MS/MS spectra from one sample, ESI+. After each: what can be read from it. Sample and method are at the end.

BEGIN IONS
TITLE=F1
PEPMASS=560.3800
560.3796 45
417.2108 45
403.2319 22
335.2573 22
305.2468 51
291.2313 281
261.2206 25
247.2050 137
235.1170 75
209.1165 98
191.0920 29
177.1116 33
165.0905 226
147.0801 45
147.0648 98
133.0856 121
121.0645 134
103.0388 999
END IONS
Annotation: Tentatively CCCCCCCCCc1ccc(OCCOCCOCCOCCOCCOCCOCC(=O)O)cc1 or a related isomer (C29H50O9, [M+NH4]+). It comes off at 20.0 min.
Candidates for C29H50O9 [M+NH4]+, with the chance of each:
CCCCCCCCCc1ccc(OCCOCCOCCOCCOCCOCCOCC(=O)O)cc1, p=10%
CCC(C)CCC(CC)c1ccc(OCCOCCOCCOCCOCCOCCOCC(=O)O)cc1, p=6%
other, p=84%
Peak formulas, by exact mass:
103.0388 = C4H7O3+
121.0645 = C8H9O+
133.0856 = C6H13O3+
147.0648 = C6H11O4+
147.0801 = C10H11O+
165.0905 = C10H13O2+
209.1165 = C12H17O3+
235.1170 = C10H19O6+
247.2050 = C17H27O+
291.2313 = C19H31O2+
305.2468 = C20H33O2+
417.2108 = C20H33O9+
560.3796 = precursor

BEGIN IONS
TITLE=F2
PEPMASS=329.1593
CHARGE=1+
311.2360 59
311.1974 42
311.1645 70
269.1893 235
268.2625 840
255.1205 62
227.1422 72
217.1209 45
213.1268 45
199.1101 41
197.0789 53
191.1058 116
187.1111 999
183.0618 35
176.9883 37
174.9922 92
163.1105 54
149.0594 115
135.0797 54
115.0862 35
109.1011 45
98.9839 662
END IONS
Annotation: Tentative composition C16H25O7+. This spectrum alone may not be enough to confirm it. It comes off at 18.1 min.

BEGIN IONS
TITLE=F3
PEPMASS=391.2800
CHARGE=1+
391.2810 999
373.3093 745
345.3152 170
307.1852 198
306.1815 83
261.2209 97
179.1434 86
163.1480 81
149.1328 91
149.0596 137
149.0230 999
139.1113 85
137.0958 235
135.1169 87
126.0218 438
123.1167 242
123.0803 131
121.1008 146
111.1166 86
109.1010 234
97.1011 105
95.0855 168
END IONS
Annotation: Tentative composition C22H40NaO4+. This scan alone may not settle the call. It comes off at 18.5 min.

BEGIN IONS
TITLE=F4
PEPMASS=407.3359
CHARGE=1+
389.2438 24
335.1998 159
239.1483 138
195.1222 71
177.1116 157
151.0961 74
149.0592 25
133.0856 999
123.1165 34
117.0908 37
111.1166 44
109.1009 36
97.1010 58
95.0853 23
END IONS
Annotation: Ion C22H47O6+, likely [M+H]+ of C22H46O6; structure open. Class: Organooxygen compounds. It comes off at 20.6 min.
Candidates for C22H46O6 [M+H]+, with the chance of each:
Laureth-5, CCCCCCCCCCCCOCCOCCOCCOCCOCCO, p=30%
CCCCCCCCC(C)CCOCCOCCOCCOCCOCCO, p=3%
other, p=67%
Peak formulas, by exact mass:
97.1010 = C7H13+
111.1166 = C8H15+
151.0961 = C6H15O4+
195.1222 = C8H19O5+
239.1483 = C10H23O6+

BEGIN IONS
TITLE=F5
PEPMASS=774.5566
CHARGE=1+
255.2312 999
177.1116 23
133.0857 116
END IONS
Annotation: Tentatively CCCCCCCCCCCCCC(=O)OCCOCCOCCOCCOCCOCCOCCOCCOCCOCCOCCOCCO or a related isomer (C38H76O14, [M+NH4]+). It comes off at 20.1 min.
Candidates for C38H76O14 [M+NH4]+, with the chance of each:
CCCCCCCCCCCCCC(=O)OCCOCCOCCOCCOCCOCCOCCOCCOCCOCCOCCOCCO, p=33%
other, p=67%
Peak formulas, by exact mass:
133.0857 = C6H13O3+
255.2312 = C16H31O2+

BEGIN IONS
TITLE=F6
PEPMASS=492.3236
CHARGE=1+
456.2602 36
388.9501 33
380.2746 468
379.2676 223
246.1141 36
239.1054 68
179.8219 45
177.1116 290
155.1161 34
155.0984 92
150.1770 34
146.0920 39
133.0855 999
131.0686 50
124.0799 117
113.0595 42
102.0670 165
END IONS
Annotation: Tentative composition C28H47NO4P+. This ion alone may not settle the call. It comes off at 19.1 min.

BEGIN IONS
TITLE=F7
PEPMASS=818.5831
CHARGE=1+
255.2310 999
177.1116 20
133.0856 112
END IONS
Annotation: Tentatively CCCCCCCCCCCCCC(=O)OCCOCCOCCOCCOCCOCCOCCOCCOCCOCCOCCOCCOCCO or a related isomer (C40H80O15, [M+NH4]+). It comes off at 19.9 min.
Candidates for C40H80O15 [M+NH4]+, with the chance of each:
CCCCCCCCCCCCCC(=O)OCCOCCOCCOCCOCCOCCOCCOCCOCCOCCOCCOCCOCCO, p=45%
other, p=55%
Peak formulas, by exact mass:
133.0856 = C6H13O3+
255.2310 = C16H31O2+

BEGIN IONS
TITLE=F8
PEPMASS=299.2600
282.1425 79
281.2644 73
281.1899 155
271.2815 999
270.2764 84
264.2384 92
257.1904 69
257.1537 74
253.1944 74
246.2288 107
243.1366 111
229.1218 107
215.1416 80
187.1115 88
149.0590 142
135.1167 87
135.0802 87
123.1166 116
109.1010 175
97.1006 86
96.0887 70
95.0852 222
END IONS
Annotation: Fragments with one fitting formula: 123.1166 C9H15+, 109.1010 C8H13+, 97.1006 C7H13+, 95.0852 C7H11+. Formula: undetermined. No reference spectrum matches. It comes off at 18.2 min.

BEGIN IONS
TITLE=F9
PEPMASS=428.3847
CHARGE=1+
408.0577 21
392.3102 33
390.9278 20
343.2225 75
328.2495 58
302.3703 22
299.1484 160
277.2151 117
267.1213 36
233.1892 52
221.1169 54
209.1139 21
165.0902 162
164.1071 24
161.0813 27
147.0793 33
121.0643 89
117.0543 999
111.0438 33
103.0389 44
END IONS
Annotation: Fragments with one fitting formula: 117.0543 C5H9O3+. Candidate ion formulas, none certain: C24H50N3O3+, score 0.17. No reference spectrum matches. It comes off at 18.3 min.

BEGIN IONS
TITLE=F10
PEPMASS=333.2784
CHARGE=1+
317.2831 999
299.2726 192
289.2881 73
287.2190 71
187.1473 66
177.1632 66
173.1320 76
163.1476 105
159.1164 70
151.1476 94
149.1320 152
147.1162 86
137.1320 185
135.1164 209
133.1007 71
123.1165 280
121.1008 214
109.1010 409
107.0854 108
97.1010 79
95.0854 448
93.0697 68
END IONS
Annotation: Ion C22H37O2+, likely [M+H]+ of C22H36O2; structure open. It comes off at 20.3 min.
Candidates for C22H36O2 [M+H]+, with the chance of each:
Ganaxolone, CC(=O)C1CCC2C3CCC4CC(C)(O)CCC4(C)C3CCC12C, p=40%
other, p=60%
Peak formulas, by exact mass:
93.0697 = C7H9+
95.0854 = C7H11+
97.1010 = C7H13+
107.0854 = C8H11+
109.1010 = C8H13+
121.1008 = C9H13+
123.1165 = C9H15+
133.1007 = C10H13+
135.1164 = C10H15+
137.1320 = C10H17+
147.1162 = C11H15+
149.1320 = C11H17+
151.1476 = C11H19+
159.1164 = C12H15+
163.1476 = C12H19+
173.1320 = C13H17+
177.1632 = C13H21+
187.1473 = C14H19+
289.2881 = C21H37+ loss of CO2

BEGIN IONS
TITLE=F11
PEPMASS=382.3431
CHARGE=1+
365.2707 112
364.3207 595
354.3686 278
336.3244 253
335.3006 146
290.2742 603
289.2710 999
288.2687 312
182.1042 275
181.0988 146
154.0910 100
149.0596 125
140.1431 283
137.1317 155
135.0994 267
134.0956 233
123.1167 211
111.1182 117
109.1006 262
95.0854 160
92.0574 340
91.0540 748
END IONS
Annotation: Fragments with one fitting formula: 140.1431 C9H18N+, 137.1317 C10H17+, 134.0956 C9H12N+, 123.1167 C9H15+, 109.1006 C8H13+, 95.0854 C7H11+, 91.0540 C7H7+. Often a marker: 91.0540 (benzyl or tropylium); isomers are possible. Formula: undetermined. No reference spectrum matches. It comes off at 18.6 min.

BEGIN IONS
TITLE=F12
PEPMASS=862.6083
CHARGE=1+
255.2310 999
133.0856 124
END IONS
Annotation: Tentatively CCCCCCCCCCCCCC(=O)OCCOCCOCCOCCOCCOCCOCCOCCOCCOCCOCCOCCOCCOCCO or a related isomer (C42H84O16, [M+NH4]+). Class: Fatty Acyls. It comes off at 19.7 min.
Candidates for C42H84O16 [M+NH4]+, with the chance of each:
CCCCCCCCCCCCCC(=O)OCCOCCOCCOCCOCCOCCOCCOCCOCCOCCOCCOCCOCCOCCO, p=48%
other, p=52%
Peak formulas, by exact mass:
133.0856 = C6H13O3+
255.2310 = C16H31O2+

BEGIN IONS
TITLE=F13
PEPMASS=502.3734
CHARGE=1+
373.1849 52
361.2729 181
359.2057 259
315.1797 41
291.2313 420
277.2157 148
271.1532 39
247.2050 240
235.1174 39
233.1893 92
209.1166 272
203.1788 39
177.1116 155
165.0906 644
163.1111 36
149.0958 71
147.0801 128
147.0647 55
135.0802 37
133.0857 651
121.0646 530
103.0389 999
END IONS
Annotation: Tentatively CCCCCCCCCc1ccc(OCCOCCOCCOCCOCCOCCO)cc1 or a related isomer (C27H48O7, [M+NH4]+). It comes off at 18.8 min.
Candidates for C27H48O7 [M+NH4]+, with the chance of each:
CCCCCCCCCc1ccc(OCCOCCOCCOCCOCCOCCO)cc1, p=11%
CCCCCCC(C)(C)c1ccc(OCCOCCOCCOCCOCCOCCO)cc1, p=9%
other, p=80%
Peak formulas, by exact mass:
103.0389 = C4H7O3+
121.0646 = C8H9O+
147.0647 = C6H11O4+
147.0801 = C10H11O+
149.0958 = C10H13O+
165.0906 = C10H13O2+
209.1166 = C12H17O3+
233.1893 = C16H25O+
247.2050 = C17H27O+
315.1797 = C16H27O6+
359.2057 = C18H31O7+

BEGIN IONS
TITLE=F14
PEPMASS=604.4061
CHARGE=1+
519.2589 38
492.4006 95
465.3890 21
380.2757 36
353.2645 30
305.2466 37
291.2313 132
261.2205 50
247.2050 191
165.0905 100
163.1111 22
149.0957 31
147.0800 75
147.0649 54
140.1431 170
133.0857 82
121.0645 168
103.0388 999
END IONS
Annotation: Tentatively CCCCCCCCCc1ccc(OCCOCCOCCOCCOCCOCCOCCOCC(=O)O)cc1 or a related isomer (C31H54O10, [M+NH4]+). It comes off at 19.6 min.
Candidates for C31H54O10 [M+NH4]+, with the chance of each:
CCCCCCCCCc1ccc(OCCOCCOCCOCCOCCOCCOCCOCC(=O)O)cc1, p=37%
CCC(C)CCC(CC)c1ccc(OCCOCCOCCOCCOCCOCCOCCOCC(=O)O)cc1, p=6%
other, p=57%
Peak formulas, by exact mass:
103.0388 = C4H7O3+
121.0645 = C8H9O+
133.0857 = C6H13O3+
147.0649 = C6H11O4+
147.0800 = C10H11O+
165.0905 = C10H13O2+
247.2050 = C17H27O+
261.2205 = C18H29O+
291.2313 = C19H31O2+

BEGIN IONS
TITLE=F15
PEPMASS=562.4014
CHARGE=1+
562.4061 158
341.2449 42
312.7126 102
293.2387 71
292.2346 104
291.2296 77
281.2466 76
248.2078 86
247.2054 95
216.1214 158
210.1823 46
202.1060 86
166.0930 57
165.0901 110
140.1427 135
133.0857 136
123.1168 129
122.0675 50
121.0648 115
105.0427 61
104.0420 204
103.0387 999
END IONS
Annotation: Fragments with one fitting formula: 140.1427 C9H18N+, 123.1168 C9H15+, 103.0387 C4H7O3+. Formula: undetermined. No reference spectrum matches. It comes off at 19.9 min.

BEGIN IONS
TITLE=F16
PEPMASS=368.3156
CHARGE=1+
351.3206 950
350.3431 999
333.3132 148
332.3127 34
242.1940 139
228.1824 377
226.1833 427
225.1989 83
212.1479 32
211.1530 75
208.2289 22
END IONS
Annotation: Composition C22H42NO3+; not identified further. This scan alone may not settle the call. Some main peaks are unassigned, so the spectrum may be mixed. It comes off at 19.9 min.

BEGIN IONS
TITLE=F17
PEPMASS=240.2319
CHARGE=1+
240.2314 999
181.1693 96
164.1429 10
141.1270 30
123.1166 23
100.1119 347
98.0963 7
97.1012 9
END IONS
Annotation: Tentative composition C15H30NO+. It comes off at 20.8 min.
Peak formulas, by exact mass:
100.1119 = C6H14N+
123.1166 = C9H15+
141.1270 = C9H17O+ loss of C6H13N
240.2314 = precursor

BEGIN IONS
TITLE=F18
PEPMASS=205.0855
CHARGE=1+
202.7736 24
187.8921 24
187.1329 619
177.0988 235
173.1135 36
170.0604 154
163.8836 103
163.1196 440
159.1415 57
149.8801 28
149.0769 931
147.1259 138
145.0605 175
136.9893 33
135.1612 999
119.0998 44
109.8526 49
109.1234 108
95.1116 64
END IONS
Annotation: Composition C12H13O3+; not identified further. This scan alone may not settle the call. Some main peaks are unassigned, so the spectrum may be mixed. It comes off at 19.4 min.

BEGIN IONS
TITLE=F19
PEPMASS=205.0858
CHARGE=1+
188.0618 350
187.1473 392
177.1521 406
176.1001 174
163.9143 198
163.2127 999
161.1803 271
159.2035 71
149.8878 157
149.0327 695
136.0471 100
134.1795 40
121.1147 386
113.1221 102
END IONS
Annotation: Composition C12H13O3+; not identified further. This scan alone may not settle the call. Some main peaks are unassigned, so the spectrum may be mixed. It comes off at 18.4 min.

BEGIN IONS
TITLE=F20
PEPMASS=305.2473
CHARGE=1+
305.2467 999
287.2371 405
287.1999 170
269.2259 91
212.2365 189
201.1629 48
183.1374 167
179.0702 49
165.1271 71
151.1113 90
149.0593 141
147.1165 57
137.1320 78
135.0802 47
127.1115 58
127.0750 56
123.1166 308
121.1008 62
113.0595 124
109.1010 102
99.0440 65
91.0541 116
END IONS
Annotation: Ion C20H33O2+, likely [M+H]+ of C20H32O2; structure open. It comes off at 18.2 min.
Peak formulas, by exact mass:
91.0541 = C7H7+
99.0440 = C5H7O2+
109.1010 = C8H13+
113.0595 = C6H9O2+
121.1008 = C9H13+
123.1166 = C9H15+
127.0750 = C7H11O2+
127.1115 = C8H15O+
135.0802 = C9H11O+
137.1320 = C10H17+
147.1165 = C11H15+
149.0593 = C9H9O2+
151.1113 = C10H15O+
165.1271 = C11H17O+
183.1374 = C11H19O2+
201.1629 = C15H21+
269.2259 = C20H29+ loss of 2 H2O
287.2371 = C20H31O+ loss of H2O
305.2467 = precursor

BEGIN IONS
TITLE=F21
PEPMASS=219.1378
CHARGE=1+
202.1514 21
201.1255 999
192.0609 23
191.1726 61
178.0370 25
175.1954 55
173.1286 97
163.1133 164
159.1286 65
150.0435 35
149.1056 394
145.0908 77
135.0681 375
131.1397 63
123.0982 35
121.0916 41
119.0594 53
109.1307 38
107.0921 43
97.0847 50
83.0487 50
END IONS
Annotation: Ion C14H19O2+, likely [M+H]+ of C14H18O2; structure open. It comes off at 18.5 min.
Candidates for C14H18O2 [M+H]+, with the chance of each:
Pterosin B, Cc1cc2c(c(C)c1CCO)C(=O)C(C)C2, p=36%
other, p=64%
Peak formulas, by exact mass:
83.0487 = C5H7O+
201.1255 = C14H17O+ loss of H2O

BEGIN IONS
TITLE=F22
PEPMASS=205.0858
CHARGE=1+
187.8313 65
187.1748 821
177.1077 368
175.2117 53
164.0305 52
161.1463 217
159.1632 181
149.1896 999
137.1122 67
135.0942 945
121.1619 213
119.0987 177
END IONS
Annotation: Composition C12H13O3+; not identified further. This scan alone may not settle the call. Some main peaks are unassigned, so the spectrum may be mixed. It comes off at 20.6 min.

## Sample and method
Sample origin: Homo sapiens
Acquired on: LTQ Orbitrap Velos
Study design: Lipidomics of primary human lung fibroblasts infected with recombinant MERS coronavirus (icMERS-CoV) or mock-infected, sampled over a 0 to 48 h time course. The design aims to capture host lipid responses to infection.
Material: primary lung fibroblasts
Method: lipidomics LC-MS/MS, HSST3 column, positive mode
Time: 12 h
Treatment: icMERS-CoV infection
Data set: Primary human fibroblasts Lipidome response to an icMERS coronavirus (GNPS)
